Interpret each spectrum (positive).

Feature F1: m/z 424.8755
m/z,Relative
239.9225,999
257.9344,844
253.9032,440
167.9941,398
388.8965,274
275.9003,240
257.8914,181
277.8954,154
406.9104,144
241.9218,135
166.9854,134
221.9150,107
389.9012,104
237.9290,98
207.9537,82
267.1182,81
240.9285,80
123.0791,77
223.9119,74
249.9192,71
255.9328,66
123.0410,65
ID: Likely inorganic or metal-containing ion. Estimated probability 0.80. Elutes at 4.4 min.

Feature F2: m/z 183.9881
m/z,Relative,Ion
165.9774,999,C7H4NS2+ loss of H2O
108.0025,348,C6H4S+•
122.0051,313,C6H4NS+ loss of CH2OS
166.9820,135,
138.9666,70,
130.0397,66,
167.9732,66,
102.0330,30,
183.9875,29,C7H6NOS2+ precursor
123.0086,28,
132.9982,23,
109.0055,21,
124.0010,17,
90.0344,15,
164.9702,13,
94.9952,12,
ID: [M+H]+ of C7H5NOS2; best candidate, uncertain: 2-hydroxysulfanyl-1,3-benzothiazole, OSc1nc2ccccc2s1. Estimated probability 0.60. Elutes at 4.4 min.
Structure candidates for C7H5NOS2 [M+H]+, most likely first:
- 2-hydroxysulfanyl-1,3-benzothiazole, OSc1nc2ccccc2s1, p=0.60
- none of these, p=0.40

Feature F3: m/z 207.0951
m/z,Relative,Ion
150.0242,999,C7H6N2S+•
151.0316,954,C7H7N2S+ loss of C4H8
207.0938,910,C11H15N2S+ precursor
163.0319,785,C8H7N2S+ loss of C3H8
179.0633,746,C9H11N2S+ loss of C2H4
178.0550,405,C9H10N2S+•
136.0215,249,C7H6NS+ loss of C4H9N
177.0477,174,C9H9N2S+ loss of C2H6
180.0658,169,
164.0329,140,
84.9598,118,
124.0201,96,
150.0017,90,
152.0338,86,
149.0582,71,
181.0609,64,
135.0129,59,
118.0527,54,
153.0305,53,
ID: [M+H]+ of C11H14N2S; best candidate, uncertain: N,N-diethyl-1,3-benzothiazol-2-amine, CCN(CC)c1nc2ccccc2s1. Estimated probability 0.66. Elutes at 4.5 min.
Structure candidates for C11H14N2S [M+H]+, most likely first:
- N,N-diethyl-1,3-benzothiazol-2-amine, CCN(CC)c1nc2ccccc2s1, p=0.66
- none of these, p=0.34

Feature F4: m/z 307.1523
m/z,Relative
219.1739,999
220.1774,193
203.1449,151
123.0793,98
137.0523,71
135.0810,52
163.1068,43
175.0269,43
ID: Candidate ion formulas, none certain: C17H23O5+ 0.11. Elutes at 5.2 min.

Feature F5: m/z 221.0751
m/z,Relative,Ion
221.0742,999,C11H13N2OS+ precursor
177.0480,860,C9H9N2S+ loss of C2H4O
150.0362,497,C8H8NS+ loss of C3H5NO
207.0318,341,
209.0116,312,
191.0023,306,
136.0221,152,C7H6NS+ loss of C4H7NO
109.0093,136,
117.0568,121,C8H7N+•
178.0526,121,
139.0056,77,
210.0114,70,
167.9958,67,
149.9989,58,
208.0344,55,
151.0309,54,
166.9874,52,
137.0256,50,
119.0798,47,
ID: [M+H]+ of C11H12N2OS; best candidate, uncertain: 2-(4-Morpholinyl)benzothiazole, c1ccc2sc(N3CCOCC3)nc2c1. Likely class: Benzothiazoles. Estimated probability 0.61. Elutes at 5.4 min.
Structure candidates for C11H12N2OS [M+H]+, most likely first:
- 2-(4-Morpholinyl)benzothiazole, c1ccc2sc(N3CCOCC3)nc2c1, p=0.61
- none of these, p=0.39

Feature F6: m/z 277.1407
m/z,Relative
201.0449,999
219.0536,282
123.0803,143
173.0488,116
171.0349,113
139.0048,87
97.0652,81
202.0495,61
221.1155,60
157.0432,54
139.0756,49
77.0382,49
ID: Ion formula C14H22NaO4+; adduct and structure open. Another ion of the same compound would help confirm this. Much of the strong signal is not assigned to this ion. Elutes at 5.5 min.

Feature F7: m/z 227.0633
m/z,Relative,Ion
227.0630,999,C13H11N2S+ precursor
124.0211,339,C6H6NS+ loss of C7H5N
149.0161,108,C7H5N2S+ loss of C6H6
150.0238,65,C7H6N2S+•
92.0484,61,C6H6N+ loss of C7H5NS
109.0099,40,C6H5S+ loss of C7H6N2
194.0834,37,C13H10N2+•
80.0484,31,C5H6N+ loss of C8H5NS
125.0247,30,
123.0787,29,
200.0529,25,C12H10NS+ loss of HCN
93.0578,22,
105.0448,22,C6H5N2+ loss of C7H6S
121.1009,20,
133.1036,17,
126.0178,13,
109.1038,13,
167.0754,11,
149.0953,11,
97.0106,10,
157.0165,10,
95.0836,10,
ID: [M+H]+ of C13H10N2S; best candidate, uncertain: N-phenyl-1,3-benzothiazol-2-amine, c1ccc(Nc2nc3ccccc3s2)cc1. Likely class: Benzothiazoles. Estimated probability 0.55. Elutes at 6.2 min.
Structure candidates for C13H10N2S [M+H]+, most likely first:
- N-phenyl-1,3-benzothiazol-2-amine, c1ccc(Nc2nc3ccccc3s2)cc1, p=0.55
- none of these, p=0.45

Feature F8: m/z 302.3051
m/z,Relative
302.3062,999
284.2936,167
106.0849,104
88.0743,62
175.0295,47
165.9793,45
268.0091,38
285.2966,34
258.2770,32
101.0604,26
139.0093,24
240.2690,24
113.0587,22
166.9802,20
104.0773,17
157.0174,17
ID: Likely formula C18H39NO2 ([M+H]+, ion C18H40NO2+). Elutes at 6.5 min.

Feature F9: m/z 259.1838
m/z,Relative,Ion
130.0315,999,C5H8NOS+ loss of C8H19N
86.0058,296,C3H4NS+ loss of C10H23NO
116.0526,102,C5H10NS+ loss of C8H17NO
172.1171,65,
132.0296,52,
131.0335,42,
137.0966,40,C9H13O+ loss of C4H14N2S
97.0655,37,
69.0347,28,
123.0788,25,
113.0607,25,
182.9836,24,
ID: Likely formula C13H26N2OS ([M+H]+, ion C13H27N2OS+). Likely class: Oxazinanes. Estimated probability 0.86. Elutes at 6.6 min.
Structure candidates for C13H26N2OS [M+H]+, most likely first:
- CCCCN(CCCC)C(=S)N1CCOCC1 (in silico), p=0.21
- none of these, p=0.79

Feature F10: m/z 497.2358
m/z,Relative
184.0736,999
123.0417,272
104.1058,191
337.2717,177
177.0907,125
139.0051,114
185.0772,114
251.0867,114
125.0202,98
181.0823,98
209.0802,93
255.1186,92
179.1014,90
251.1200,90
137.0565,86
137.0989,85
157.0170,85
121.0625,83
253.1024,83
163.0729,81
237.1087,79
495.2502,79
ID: Fragments with one fitting formula: 104.1058 C5H14NO+. Often a marker: 104.1058 (choline); isomers are possible. Elutes at 6.7 min.

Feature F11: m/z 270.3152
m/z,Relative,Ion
270.3149,999,C18H40N+ precursor
186.2211,325,C12H28N+ loss of C6H12
187.2243,38,
102.1263,36,
184.2043,35,
121.0978,9,
137.0938,9,
103.1317,9,
139.0744,9,
211.0951,8,
149.0986,8,
107.0822,8,
95.0484,8,
85.1028,7,
157.0191,7,
81.0683,6,
111.0789,6,
181.0845,6,
ID: Ion formula C18H40N+; adduct and structure open. This scan alone may not settle the call. Estimated probability 0.96. Elutes at 6.7 min.

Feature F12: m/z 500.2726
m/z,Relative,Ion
457.2306,999,C21H39NaO7P+ loss of C2H5N
337.2729,336,C21H37O3+ loss of C2H7NNaO4P
123.0412,250,
458.2357,226,
237.1057,175,
120.9648,166,
181.0837,165,C8H14NaO3+
123.0809,151,
311.1491,147,
195.0017,144,C3H9NaO6P+
253.1011,132,
440.2296,116,
133.1015,104,C10H13+
153.0543,96,C8H9O3+
139.0068,92,
109.1012,91,C8H13+
209.0795,91,
137.0915,87,
197.0762,83,
361.2645,83,
254.1046,82,
177.0874,81,C9H14NaO2+
ID: Likely the lipid LPE 18:2 (C23H44NO7P, [M+Na]+). This scan alone may not settle the call. Estimated probability 0.78. Elutes at 6.8 min.

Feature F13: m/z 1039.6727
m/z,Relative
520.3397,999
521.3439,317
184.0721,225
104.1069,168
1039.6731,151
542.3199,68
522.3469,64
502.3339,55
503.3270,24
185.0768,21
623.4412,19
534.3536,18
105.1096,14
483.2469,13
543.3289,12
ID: Best ion formula, uncertain: C52H101N2O14P2+. Much of the strong signal is not assigned to this ion. Elutes at 6.8 min.

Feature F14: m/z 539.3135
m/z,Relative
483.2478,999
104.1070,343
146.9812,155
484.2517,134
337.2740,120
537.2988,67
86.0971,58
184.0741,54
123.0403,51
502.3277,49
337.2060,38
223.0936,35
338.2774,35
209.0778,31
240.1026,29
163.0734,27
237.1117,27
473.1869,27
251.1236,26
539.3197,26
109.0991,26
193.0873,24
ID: Precursor loses C4H8 to 483.2478. Fragments with one fitting formula: 104.1070 C5H14NO+, 86.0971 C5H12N+. Often a marker: 104.1070 (choline); isomers are possible. Elutes at 6.8 min.

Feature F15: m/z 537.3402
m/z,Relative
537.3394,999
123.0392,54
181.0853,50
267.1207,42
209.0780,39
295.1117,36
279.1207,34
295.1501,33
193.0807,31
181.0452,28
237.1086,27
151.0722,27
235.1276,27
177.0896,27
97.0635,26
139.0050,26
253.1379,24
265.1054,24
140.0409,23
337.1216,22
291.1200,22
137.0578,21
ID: Best ion formula, uncertain: C28H50NaO8+. Another ion of the same compound would help confirm this. Elutes at 7.2 min.

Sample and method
Source given for the study: food metagenome
Instrument: maXis
Sample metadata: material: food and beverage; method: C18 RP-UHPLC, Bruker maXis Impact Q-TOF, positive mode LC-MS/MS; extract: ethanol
Title: Global Foodomics dataset 3500
